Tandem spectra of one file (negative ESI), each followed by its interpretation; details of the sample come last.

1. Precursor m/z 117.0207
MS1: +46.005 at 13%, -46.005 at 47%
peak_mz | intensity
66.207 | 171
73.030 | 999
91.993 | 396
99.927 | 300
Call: Tentative composition C5HN4-. This ion alone may not settle the call. It comes off at 8.1 min. Collision energy 53.

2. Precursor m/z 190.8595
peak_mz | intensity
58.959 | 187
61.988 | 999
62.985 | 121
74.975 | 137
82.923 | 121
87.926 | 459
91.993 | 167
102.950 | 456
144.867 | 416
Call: Likely inorganic or metal-containing ion. Confidence 0.80. The spectrum may be mixed. It comes off at 8.1 min. Collision energy 53.

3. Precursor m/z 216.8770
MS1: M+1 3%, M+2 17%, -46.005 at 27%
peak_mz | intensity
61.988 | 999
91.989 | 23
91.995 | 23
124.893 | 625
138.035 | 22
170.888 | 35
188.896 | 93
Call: Likely inorganic or metal-containing ion. Confidence 0.80. It comes off at 8.2 min. Collision energy 53.

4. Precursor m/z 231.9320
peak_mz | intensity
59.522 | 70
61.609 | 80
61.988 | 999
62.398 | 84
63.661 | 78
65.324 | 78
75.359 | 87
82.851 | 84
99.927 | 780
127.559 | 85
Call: Likely inorganic or metal-containing ion. A better scan would help confirm this. Confidence 0.78. It comes off at 8.2 min. Collision energy 53.

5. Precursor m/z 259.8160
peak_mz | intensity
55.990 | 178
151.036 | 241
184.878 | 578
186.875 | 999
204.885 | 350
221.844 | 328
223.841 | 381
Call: Likely inorganic or metal-containing ion. Confidence 0.80. It comes off at 8.2 min. Collision energy 53.

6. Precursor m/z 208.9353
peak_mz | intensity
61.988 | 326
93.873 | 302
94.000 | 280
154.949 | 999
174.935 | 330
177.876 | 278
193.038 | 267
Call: Likely inorganic or metal-containing ion. Confidence 0.65. It comes off at 8.2 min. Collision energy 53.

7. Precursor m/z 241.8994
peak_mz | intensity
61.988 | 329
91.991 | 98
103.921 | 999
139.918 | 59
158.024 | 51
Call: Likely inorganic or metal-containing ion. A better scan would help confirm this. Confidence 0.78. It comes off at 8.2 min. Collision energy 53.

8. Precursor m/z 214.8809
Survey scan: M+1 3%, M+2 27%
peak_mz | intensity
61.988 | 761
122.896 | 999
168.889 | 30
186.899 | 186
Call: Likely inorganic or metal-containing ion. Confidence 0.80. It comes off at 8.3 min. Collision energy 53.

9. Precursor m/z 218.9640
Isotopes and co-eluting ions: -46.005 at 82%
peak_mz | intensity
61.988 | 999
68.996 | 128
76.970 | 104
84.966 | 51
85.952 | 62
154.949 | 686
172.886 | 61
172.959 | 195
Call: Tentative composition C3H7O7S2-. A better scan would help confirm this. Much of the strong signal is not assigned to this ion. It comes off at 8.3 min. Collision energy 53.

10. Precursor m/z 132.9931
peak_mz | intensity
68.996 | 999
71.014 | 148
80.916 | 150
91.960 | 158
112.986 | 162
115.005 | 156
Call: Not annotated. The spectrum may be mixed. It comes off at 8.3 min. Collision energy 53.

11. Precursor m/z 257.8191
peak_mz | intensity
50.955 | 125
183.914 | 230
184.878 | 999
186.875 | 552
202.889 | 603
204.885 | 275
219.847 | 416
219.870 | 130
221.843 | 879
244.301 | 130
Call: Likely inorganic or metal-containing ion. Confidence 0.80. It comes off at 8.3 min. Collision energy 53.

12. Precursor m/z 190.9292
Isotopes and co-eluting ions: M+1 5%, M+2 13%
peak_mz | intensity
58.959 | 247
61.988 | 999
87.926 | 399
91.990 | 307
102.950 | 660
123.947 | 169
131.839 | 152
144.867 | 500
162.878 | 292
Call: Likely inorganic or metal-containing ion. Confidence 0.80. It comes off at 8.3 min. Collision energy 53.

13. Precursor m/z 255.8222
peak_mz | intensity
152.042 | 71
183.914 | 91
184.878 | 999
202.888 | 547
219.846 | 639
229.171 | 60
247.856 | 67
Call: Likely inorganic or metal-containing ion. Confidence 0.80. It comes off at 8.4 min. Collision energy 53.

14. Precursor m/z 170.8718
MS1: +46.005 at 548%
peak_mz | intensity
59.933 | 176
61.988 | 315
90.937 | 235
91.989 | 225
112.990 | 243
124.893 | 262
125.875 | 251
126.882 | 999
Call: Likely inorganic or metal-containing ion. Confidence 0.80. It comes off at 8.4 min. Collision energy 53.

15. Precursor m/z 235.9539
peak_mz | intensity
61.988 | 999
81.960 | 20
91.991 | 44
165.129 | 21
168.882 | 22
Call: Tentative formulas, best first: C5H3ClN3O4S- (68% of fragment height). It comes off at 8.4 min. Collision energy 53.

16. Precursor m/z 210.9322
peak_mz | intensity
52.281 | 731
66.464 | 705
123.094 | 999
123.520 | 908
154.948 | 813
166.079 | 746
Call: Likely inorganic or metal-containing ion. A better scan would help confirm this. Confidence 0.78. It comes off at 8.5 min. Collision energy 53.

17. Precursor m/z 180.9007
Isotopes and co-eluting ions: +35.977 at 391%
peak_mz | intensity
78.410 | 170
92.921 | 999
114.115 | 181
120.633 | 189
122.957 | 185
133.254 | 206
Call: Likely inorganic or metal-containing ion. A better scan would help confirm this. Confidence 0.78. It comes off at 8.5 min. Collision energy 53.

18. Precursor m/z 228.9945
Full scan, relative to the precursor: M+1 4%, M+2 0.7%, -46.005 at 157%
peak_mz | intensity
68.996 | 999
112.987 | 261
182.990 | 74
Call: Tentative composition C4H3F6O4-. Confidence 0.84. It comes off at 8.5 min. Collision energy 53.
Peaks:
  68.996: CF3- loss of C3H3F3O4
  182.990: C3HF6O2- loss of CH2O2

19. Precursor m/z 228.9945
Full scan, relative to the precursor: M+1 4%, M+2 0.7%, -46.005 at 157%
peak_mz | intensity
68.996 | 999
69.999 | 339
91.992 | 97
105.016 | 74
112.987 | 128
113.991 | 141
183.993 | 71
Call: The ion is C4H3F6O4-. Class: Organooxygen compounds. A better scan would help confirm this. Confidence 0.96. It comes off at 8.5 min. Collision energy 53.
Peaks:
  68.996: CF3- loss of C3H3F3O4
  105.016: C4H3F2O- loss of F4O3

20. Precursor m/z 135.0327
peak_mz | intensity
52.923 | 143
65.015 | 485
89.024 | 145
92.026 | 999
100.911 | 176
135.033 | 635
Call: Mass differences fit HNCO to 92.026. The spectrum may be mixed. It comes off at 8.5 min. Collision energy 53.

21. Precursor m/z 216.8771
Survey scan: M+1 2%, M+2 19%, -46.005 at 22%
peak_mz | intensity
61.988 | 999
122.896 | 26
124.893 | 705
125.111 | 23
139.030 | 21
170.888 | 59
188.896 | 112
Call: Likely inorganic or metal-containing ion. Confidence 0.80. It comes off at 8.6 min. Collision energy 53.

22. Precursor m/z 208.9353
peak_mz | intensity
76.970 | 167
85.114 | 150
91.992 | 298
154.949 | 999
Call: Likely inorganic or metal-containing ion. Confidence 0.65. It comes off at 8.6 min. Collision energy 53.

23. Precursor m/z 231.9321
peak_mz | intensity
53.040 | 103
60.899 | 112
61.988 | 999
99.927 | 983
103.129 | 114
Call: Likely inorganic or metal-containing ion. A better scan would help confirm this. Confidence 0.78. It comes off at 8.6 min. Collision energy 53.

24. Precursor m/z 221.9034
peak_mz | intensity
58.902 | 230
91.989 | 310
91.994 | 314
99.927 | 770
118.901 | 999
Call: Likely inorganic or metal-containing ion. A better scan would help confirm this. Confidence 0.78. It comes off at 8.6 min. Collision energy 53.

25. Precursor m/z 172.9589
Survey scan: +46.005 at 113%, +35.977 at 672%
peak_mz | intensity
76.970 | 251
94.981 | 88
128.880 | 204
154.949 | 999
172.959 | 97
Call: Likely inorganic or metal-containing ion. Confidence 0.80. It comes off at 8.6 min. Collision energy 53.

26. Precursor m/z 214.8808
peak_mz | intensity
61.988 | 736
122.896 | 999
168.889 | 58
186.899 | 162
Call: Likely inorganic or metal-containing ion. Confidence 0.80. It comes off at 8.7 min. Collision energy 53.

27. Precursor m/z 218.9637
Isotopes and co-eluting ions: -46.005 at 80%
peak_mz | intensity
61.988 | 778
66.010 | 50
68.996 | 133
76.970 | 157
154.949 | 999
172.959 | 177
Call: Tentative composition C3H7O7S2-. Confidence 0.79. It comes off at 8.7 min. Collision energy 53.
Peaks:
  76.970: CHO2S- loss of C2H6O5S
  154.949: C2H3O4S2- loss of CH2O2 + H2O
  172.959: C2H5O5S2- loss of CH2O2

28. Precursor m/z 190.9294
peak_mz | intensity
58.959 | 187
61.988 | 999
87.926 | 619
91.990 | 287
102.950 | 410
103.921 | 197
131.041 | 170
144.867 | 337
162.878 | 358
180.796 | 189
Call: Likely inorganic or metal-containing ion. Confidence 0.80. It comes off at 8.8 min. Collision energy 53.

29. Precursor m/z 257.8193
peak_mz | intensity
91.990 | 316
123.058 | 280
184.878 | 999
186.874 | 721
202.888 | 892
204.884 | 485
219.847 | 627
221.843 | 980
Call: Likely inorganic or metal-containing ion. Confidence 0.80. It comes off at 8.8 min. Collision energy 53.

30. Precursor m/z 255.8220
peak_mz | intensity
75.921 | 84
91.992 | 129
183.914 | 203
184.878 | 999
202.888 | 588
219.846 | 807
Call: Likely inorganic or metal-containing ion. Confidence 0.80. It comes off at 8.8 min. Collision energy 53.

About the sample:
Mass spectrometer: Thermo Q Exactive Orbitrap
Run type: blank
Study: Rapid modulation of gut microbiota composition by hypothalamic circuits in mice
